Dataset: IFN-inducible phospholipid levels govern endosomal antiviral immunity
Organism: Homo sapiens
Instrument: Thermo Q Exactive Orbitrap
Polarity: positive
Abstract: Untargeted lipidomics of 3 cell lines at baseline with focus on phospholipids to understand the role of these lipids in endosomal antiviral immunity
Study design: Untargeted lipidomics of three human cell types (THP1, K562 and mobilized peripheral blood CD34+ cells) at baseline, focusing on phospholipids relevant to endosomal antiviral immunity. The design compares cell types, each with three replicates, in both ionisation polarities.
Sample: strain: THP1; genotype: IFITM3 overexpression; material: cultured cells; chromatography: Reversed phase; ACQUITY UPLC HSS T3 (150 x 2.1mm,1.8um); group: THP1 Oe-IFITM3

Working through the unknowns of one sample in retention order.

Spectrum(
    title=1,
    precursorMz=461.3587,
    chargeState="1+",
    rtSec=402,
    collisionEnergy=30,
    ms2=[(379.395, 1989), (284.000, 2014), (278.288, 1821), (169.117, 1891), (88.113, 2588, "C5H14N+"), (59.061, 10000, "C2H7N2+")]
)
Ion formula probably C24H49N2O6+. Another ion of the same compound would help confirm this.

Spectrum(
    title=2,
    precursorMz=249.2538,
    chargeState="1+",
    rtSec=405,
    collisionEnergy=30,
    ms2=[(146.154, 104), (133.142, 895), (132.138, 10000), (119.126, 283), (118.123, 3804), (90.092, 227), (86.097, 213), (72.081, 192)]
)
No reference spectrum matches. Formula: undetermined. Small ions: 132.138 C7H18NO+, 118.123 C6H16NO+.

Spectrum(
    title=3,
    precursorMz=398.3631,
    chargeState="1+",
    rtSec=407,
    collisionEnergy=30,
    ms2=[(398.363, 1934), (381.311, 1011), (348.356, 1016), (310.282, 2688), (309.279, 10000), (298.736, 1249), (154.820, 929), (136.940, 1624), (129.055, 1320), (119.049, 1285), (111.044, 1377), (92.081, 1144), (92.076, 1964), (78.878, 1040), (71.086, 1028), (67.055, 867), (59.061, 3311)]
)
[M]+ of C24H48NO3; a weak lead is CCCCCCCCC=CCCCCCCCC(=O)OCC[N+](C)(C)CCO or something close to it.

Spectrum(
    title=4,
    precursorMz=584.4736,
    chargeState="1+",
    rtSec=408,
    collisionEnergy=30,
    ms2=[(566.702, 814), (544.809, 949), (187.105, 922), (177.112, 2334, "C8H17O4+"), (175.981, 880), (133.086, 4998, "C6H13O3+"), (89.060, 10000, "C4H9O2+"), (87.045, 774, "C4H7O2+"), (85.102, 1056, "C6H13+"), (71.086, 1494, "C5H11+"), (59.061, 1052), (57.071, 1081, "C4H9+")]
)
[M+NH4]+ of C30H62O9; a weak lead is CCCCCCCCCCCCCCOCCOCCOCCOCCOCCOCCOCCOCCO or something close to it. Likely class: Organooxygen compounds.
Chance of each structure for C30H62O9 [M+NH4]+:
- CCCCCCCCCCCCCCOCCOCCOCCOCCOCCOCCOCCOCCO, p=0.58
- none of these, p=0.42

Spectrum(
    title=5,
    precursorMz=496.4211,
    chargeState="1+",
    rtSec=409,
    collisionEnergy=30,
    ms2=[(476.798, 480), (297.889, 435), (283.175, 1771, "C12H27O7+"), (177.113, 946), (133.086, 5464), (104.107, 542), (101.923, 453), (92.077, 906), (89.060, 10000), (59.061, 1896)]
)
C26H58NO7+; most likely C26H54O7 as [M+NH4]+. No structure assigned.
Chance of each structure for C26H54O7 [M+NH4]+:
- 3,6,9,12,15,18-Hexaoxadotriacontan-1-ol, CCCCCCCCCCCCCCOCCOCCOCCOCCOCCOCCO, p=0.30
- CCCCCCCCCCCCC(C)OCCOCCOCCOCCOCCOCCO (in silico), p=0.07
- none of these, p=0.63

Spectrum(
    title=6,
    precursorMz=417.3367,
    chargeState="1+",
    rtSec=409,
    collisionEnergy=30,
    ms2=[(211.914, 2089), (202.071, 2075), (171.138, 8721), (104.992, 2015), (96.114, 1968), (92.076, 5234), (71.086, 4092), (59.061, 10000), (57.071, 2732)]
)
Ion formula probably C27H45O3+. A better scan would help confirm this. Some main peaks are unassigned, so the spectrum may be mixed.

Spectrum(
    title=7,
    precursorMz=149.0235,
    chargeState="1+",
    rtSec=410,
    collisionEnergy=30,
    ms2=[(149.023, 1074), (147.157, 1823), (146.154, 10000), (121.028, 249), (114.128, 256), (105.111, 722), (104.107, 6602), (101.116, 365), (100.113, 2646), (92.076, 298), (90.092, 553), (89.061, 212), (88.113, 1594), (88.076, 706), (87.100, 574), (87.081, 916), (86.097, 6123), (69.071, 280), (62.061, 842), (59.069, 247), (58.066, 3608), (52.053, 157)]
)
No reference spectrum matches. Formula: undetermined.

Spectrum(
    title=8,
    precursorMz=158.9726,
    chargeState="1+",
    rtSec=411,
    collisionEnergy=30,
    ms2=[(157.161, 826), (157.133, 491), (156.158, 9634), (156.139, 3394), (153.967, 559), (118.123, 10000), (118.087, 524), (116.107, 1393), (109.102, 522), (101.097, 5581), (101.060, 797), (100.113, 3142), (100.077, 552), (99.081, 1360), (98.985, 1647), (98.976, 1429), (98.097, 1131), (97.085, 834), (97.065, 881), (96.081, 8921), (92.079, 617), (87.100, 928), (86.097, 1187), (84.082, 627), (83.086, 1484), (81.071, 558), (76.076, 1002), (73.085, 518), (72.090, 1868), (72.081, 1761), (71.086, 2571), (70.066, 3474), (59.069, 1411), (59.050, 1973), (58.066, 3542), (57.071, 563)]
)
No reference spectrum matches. Formula: undetermined. The spectrum may be mixed.

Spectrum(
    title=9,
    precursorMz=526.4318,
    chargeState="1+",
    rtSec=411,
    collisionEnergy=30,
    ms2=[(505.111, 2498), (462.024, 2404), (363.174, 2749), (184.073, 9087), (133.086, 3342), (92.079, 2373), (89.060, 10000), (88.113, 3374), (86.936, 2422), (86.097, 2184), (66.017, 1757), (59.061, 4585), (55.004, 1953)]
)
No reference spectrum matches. Formula: undetermined. Small ions: 89.060 C4H9O2+, 88.113 C5H14N+, 86.097 C5H12N+, 59.061 C2H7N2+. Commonly read as 89.060 (polyethylene glycol unit), though other structures fit.

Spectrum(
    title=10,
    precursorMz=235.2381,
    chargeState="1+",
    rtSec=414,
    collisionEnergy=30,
    ms2=[(132.138, 1163, "C7H18NO+"), (119.126, 702), (118.123, 10000, "C6H16NO+"), (104.107, 116), (76.076, 238)]
)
Ion formula probably C12H31N2O2+. This spectrum alone may not be enough to confirm it.

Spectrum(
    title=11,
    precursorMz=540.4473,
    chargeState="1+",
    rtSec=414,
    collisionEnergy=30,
    ms2=[(422.161, 575), (373.189, 518), (327.204, 617), (223.150, 582, "C17H19+"), (218.108, 518), (183.984, 683), (177.111, 974), (133.086, 5820), (89.060, 10000), (85.102, 1476, "C6H13+"), (73.065, 674, "C4H9O+"), (71.086, 2120, "C5H11+"), (66.096, 467), (59.061, 1636), (57.071, 1647, "C4H9+")]
)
[M+NH4]+ of C28H58O8; a weak lead is CCCCCCCCCCCCCCOCCOCCOCCOCCOCCOCCOCCO or something close to it. Likely class: Organooxygen compounds.
Chance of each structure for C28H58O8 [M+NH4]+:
- CCCCCCCCCCCCCCOCCOCCOCCOCCOCCOCCOCCO, p=0.60
- none of these, p=0.40

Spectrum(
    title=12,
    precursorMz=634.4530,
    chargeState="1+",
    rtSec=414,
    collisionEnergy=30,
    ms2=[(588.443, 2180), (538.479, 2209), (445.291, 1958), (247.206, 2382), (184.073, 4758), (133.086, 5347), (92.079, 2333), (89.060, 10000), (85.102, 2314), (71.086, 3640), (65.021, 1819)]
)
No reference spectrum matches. Formula: undetermined. Small ions: 89.060 C4H9O2+, 85.102 C6H13+, 71.086 C5H11+. Commonly read as 89.060 (polyethylene glycol unit), though other structures fit.

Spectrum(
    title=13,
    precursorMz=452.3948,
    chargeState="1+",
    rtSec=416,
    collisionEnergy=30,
    ms2=[(278.006, 961), (247.122, 801), (239.149, 3547, "C10H23O6+"), (133.086, 5386), (121.894, 841), (102.128, 755), (92.076, 1038), (89.060, 10000), (59.061, 3381), (56.071, 621)]
)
[M+NH4]+ of C24H50O6; a weak lead is CCCCCCCCCCCCCCOCCOCCOCCOCCOCCO or something close to it. Likely class: Organooxygen compounds.
Chance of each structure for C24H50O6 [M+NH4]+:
- CCCCCCCCCCCCCCOCCOCCOCCOCCOCCO, p=0.52
- none of these, p=0.48

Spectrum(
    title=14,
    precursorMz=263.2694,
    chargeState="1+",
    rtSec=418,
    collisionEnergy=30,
    ms2=[(261.134, 103), (162.042, 113), (161.066, 380), (161.041, 239), (160.045, 522), (147.157, 164), (146.154, 1865, "C8H20NO+"), (143.031, 107), (142.035, 127), (133.142, 776), (132.138, 10000, "C7H18NO+"), (120.020, 165), (119.019, 420), (118.123, 241), (116.986, 313), (104.993, 100), (101.009, 115), (98.976, 437), (90.092, 352), (86.097, 265), (72.081, 176)]
)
C14H35N2O2+; most likely C7H17NO as [2M+H]+. No structure assigned. Likely class: Organonitrogen compounds. Another ion of the same compound would help confirm this.

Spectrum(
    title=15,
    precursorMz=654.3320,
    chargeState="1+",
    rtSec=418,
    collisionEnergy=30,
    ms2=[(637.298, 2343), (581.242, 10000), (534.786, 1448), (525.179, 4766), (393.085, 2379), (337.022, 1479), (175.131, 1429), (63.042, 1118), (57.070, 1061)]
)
Ion formula probably C33H54NO8P2+. This spectrum alone may not be enough to confirm it.

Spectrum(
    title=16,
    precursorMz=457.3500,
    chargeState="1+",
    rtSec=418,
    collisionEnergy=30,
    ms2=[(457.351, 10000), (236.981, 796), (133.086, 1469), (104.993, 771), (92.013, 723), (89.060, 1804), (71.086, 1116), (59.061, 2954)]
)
Composition C24H50NaO6+; not identified further. Another ion of the same compound would help confirm this.
